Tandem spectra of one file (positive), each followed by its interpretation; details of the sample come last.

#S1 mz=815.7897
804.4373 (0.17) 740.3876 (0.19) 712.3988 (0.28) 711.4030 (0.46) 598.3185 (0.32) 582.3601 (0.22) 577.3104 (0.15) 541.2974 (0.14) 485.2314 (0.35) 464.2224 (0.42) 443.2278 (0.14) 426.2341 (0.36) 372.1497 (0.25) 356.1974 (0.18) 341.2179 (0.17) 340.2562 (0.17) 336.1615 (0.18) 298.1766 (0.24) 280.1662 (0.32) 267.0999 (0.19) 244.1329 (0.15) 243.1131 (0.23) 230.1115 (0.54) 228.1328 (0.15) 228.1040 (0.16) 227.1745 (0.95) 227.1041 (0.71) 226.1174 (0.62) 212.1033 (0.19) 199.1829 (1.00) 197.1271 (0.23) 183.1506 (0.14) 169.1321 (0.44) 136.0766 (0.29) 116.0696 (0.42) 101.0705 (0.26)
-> By mass alone: 101.0705 C4H9N2O+. Observed at 251 s.

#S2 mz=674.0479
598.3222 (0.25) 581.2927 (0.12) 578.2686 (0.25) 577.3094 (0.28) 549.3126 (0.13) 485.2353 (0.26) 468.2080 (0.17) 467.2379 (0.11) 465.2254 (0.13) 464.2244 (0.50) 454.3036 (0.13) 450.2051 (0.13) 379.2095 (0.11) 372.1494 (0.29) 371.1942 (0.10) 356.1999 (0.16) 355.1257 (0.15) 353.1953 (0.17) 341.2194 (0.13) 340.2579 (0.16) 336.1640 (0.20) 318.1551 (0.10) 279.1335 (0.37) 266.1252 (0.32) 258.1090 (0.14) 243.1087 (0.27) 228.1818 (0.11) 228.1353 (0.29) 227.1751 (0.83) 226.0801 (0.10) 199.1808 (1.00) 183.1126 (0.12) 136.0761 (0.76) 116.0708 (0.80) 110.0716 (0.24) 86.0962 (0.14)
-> By mass alone: 136.0761 C8H10NO+, 116.0708 C5H10NO2+, 86.0962 C5H12N+. Observed at 253 s.

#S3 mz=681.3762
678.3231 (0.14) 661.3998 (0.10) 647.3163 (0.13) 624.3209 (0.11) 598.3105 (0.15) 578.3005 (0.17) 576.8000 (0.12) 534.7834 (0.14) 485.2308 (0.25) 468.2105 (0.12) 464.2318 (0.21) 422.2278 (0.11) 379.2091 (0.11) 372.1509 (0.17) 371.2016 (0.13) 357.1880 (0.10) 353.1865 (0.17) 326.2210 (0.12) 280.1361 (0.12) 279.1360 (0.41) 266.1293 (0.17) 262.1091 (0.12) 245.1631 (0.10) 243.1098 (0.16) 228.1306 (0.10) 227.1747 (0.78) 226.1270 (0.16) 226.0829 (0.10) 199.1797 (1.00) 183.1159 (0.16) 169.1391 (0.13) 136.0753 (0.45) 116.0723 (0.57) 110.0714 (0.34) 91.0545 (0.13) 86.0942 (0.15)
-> By mass alone: 110.0714 C5H8N3+, 91.0545 C7H7+. Observed at 253 s.

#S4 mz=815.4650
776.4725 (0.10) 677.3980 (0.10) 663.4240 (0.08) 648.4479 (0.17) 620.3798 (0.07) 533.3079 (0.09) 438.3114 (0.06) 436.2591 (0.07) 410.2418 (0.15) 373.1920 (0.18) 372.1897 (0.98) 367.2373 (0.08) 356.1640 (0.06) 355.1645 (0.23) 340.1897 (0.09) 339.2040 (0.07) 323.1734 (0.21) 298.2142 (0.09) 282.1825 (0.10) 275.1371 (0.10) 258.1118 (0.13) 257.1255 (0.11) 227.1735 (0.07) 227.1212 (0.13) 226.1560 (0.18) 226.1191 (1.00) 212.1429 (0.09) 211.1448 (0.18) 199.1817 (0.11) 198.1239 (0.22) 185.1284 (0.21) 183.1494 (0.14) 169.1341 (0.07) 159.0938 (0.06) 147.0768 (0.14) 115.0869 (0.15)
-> By mass alone: 169.1341 C9H17N2O+, 115.0869 C5H11N2O+. Observed at 256 s.

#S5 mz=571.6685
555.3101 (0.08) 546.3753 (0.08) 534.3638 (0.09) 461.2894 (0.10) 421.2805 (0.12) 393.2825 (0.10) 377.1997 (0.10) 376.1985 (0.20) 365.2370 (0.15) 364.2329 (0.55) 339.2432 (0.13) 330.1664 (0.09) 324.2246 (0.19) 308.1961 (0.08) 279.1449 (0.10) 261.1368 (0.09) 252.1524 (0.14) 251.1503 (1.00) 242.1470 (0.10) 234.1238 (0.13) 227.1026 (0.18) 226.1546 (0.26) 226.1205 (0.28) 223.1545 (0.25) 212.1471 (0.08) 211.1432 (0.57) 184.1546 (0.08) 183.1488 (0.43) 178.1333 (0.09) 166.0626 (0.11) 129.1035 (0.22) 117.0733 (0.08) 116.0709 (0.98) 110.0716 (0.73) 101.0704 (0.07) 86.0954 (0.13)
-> By mass alone: 116.0709 C5H10NO2+, 101.0704 C4H9N2O+. Observed at 259 s.

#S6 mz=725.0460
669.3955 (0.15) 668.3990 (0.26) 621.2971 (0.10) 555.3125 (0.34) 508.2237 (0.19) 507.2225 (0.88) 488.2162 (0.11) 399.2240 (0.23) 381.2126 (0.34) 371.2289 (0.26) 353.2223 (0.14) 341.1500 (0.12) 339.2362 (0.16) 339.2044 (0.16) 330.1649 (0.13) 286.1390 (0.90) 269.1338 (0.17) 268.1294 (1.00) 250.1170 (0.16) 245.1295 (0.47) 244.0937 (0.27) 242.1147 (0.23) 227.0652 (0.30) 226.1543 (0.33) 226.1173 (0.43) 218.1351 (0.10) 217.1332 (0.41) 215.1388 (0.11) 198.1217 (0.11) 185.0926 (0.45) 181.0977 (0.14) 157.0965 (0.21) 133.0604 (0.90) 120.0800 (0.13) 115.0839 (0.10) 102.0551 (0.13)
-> By mass alone: 120.0800 C8H10N+, 102.0551 C4H8NO2+. Observed at 260 s.

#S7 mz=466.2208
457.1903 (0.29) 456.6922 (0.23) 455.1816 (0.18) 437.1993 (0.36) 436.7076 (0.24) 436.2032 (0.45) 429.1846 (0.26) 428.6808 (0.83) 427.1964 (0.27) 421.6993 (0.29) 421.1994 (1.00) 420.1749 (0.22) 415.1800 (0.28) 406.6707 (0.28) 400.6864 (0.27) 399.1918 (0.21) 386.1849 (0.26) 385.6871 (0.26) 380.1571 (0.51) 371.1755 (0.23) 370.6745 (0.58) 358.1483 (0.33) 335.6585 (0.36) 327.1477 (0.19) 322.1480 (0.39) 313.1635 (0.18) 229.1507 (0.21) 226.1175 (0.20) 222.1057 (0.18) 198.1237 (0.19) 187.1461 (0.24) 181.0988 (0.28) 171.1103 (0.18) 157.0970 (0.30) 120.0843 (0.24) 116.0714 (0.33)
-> Neutral losses: CH3NO to 421.1994. By mass alone: 116.0714 C5H10NO2+. Observed at 263 s.

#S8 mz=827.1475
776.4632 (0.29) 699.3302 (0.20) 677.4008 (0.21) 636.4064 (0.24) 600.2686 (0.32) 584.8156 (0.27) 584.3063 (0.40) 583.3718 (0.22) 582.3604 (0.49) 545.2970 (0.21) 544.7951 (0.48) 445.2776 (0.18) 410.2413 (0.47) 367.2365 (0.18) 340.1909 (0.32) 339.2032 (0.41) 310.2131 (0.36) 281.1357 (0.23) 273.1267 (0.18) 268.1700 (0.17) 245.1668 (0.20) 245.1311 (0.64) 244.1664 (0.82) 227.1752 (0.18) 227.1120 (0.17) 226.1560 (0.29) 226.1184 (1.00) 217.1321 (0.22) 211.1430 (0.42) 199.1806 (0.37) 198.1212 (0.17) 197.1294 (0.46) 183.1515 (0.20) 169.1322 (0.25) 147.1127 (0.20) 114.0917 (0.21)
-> By mass alone: 147.1127 C6H15N2O2+, 114.0917 C6H12NO+. Observed at 266 s.

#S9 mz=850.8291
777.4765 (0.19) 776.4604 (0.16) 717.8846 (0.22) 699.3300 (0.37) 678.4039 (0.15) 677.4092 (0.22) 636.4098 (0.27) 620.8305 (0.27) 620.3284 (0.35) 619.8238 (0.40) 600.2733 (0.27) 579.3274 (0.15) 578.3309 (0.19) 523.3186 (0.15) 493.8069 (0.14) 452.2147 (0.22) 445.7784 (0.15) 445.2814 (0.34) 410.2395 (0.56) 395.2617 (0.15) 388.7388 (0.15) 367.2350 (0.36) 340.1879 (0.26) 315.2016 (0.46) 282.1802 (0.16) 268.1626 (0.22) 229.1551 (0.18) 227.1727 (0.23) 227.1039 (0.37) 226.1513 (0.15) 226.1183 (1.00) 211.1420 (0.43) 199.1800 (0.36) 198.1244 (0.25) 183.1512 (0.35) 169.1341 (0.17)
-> By mass alone: 169.1341 C9H17N2O+. Observed at 266 s.

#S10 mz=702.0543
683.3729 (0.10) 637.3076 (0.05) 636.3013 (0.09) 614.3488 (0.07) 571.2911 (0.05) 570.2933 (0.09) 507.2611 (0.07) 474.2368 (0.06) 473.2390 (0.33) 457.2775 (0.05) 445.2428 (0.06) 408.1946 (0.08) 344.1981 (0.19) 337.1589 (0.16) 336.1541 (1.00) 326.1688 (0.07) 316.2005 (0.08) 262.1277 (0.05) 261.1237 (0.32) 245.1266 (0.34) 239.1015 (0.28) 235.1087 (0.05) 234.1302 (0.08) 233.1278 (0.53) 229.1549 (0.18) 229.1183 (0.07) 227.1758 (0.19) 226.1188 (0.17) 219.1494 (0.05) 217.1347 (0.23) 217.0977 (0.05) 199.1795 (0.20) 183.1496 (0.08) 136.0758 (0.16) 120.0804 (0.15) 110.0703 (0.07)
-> By mass alone: 136.0758 C8H10NO+, 120.0804 C8H10N+. Observed at 266 s.

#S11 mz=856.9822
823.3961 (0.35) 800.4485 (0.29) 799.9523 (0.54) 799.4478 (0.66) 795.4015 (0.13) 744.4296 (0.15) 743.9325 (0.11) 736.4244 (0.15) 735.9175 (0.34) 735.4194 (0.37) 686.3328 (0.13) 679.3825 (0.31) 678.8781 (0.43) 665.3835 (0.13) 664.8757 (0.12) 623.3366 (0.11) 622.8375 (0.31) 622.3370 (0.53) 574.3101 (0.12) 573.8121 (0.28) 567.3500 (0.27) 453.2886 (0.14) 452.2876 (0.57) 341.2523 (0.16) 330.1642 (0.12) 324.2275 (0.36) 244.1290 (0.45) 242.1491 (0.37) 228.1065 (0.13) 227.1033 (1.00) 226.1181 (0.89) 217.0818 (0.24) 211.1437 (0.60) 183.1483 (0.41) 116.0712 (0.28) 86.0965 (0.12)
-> By mass alone: 116.0712 C5H10NO2+, 86.0965 C5H12N+. Observed at 269 s.

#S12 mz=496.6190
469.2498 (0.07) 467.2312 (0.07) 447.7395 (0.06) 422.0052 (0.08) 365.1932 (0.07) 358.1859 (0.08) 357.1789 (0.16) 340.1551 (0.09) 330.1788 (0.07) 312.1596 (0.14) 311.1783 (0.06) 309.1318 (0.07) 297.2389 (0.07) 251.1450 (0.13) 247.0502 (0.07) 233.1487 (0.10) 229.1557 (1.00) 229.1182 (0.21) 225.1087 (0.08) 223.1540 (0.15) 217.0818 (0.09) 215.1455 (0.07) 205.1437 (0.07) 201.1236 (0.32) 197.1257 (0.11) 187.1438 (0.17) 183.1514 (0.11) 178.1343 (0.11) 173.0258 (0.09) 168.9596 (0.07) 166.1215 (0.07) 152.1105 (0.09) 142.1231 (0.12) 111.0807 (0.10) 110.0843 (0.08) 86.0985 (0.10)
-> By mass alone: 142.1231 C8H16NO+, 111.0807 C7H11O+. Observed at 270 s.

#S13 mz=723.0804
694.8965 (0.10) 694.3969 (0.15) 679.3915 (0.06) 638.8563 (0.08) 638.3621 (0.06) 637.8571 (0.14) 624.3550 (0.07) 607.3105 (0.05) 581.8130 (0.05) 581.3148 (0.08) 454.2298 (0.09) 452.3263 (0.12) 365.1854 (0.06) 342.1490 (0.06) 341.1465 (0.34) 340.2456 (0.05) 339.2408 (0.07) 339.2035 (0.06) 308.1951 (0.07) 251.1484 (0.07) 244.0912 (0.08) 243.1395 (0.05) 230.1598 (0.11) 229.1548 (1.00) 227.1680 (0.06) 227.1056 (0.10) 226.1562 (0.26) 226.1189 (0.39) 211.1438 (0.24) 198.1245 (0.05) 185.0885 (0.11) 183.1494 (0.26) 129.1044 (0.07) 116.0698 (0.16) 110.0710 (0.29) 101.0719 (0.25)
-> By mass alone: 116.0698 C5H10NO2+, 110.0710 C5H8N3+. Observed at 277 s.

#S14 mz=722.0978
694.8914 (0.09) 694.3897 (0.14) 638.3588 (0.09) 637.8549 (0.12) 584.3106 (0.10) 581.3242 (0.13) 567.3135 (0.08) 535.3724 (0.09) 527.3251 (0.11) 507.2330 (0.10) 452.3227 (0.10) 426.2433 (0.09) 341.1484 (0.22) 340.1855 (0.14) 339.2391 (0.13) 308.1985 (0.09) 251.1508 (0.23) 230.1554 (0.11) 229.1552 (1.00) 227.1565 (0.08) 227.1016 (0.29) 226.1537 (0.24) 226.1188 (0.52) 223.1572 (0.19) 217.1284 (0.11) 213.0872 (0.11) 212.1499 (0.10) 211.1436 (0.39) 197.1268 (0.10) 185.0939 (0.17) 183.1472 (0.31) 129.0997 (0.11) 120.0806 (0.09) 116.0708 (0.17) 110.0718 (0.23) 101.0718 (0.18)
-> By mass alone: 120.0806 C8H10N+, 116.0708 C5H10NO2+, 101.0718 C4H9N2O+. Observed at 278 s.

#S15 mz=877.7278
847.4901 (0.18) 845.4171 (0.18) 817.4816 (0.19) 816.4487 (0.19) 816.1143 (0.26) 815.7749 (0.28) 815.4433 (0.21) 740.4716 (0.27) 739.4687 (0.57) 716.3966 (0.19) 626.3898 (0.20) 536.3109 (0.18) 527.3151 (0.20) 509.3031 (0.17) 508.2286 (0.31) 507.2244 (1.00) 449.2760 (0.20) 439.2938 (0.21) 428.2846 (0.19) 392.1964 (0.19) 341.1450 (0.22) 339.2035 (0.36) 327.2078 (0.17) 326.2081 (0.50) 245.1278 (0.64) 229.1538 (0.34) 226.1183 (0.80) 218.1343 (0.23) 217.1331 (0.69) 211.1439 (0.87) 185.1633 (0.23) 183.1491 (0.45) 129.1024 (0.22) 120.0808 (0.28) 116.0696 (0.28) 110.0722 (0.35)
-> By mass alone: 129.1024 C6H13N2O+, 120.0808 C8H10N+. Observed at 279 s.

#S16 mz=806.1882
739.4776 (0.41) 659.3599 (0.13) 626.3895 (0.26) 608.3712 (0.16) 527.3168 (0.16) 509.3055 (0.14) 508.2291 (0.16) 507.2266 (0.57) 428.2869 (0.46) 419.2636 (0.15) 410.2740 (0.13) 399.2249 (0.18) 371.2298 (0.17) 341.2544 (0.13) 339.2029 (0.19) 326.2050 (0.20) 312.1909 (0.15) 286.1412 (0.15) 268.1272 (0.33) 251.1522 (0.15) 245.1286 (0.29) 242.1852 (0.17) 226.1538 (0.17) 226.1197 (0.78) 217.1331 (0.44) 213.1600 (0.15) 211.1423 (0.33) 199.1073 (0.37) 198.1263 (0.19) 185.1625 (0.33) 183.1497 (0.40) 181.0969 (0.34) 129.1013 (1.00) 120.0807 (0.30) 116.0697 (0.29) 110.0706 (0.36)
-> By mass alone: 120.0807 C8H10N+, 110.0706 C5H8N3+. Observed at 282 s.

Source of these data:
Sample origin: Homo sapiens
Mass spectrometer: maXis
Run details: extract: methanol-water (4:1); clinical group: healthy; material: breast milk; method: positive ESI, C18 RP-UPLC, maXis Impact, 5 uL injection
Tags: breast milk, GNPS, SEED CMI
